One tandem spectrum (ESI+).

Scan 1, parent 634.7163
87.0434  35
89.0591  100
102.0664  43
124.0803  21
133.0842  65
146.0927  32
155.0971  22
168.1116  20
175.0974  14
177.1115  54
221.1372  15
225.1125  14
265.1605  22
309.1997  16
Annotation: Small ions: 89.0591 C4H9O2+, 87.0434 C4H7O2+. Retention 272 s.

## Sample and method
Sample origin: Homo sapiens
Acquired on: maXis impact HD
Study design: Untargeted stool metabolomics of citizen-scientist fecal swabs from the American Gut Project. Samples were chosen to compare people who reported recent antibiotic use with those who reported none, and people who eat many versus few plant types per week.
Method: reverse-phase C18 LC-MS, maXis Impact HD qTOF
Extract: 90% ethanol-water
Material: stool (fecal swab)
Dataset: American Gut Phase 1 - Metabolomics
Keywords: human, stool, fecal, metabolome
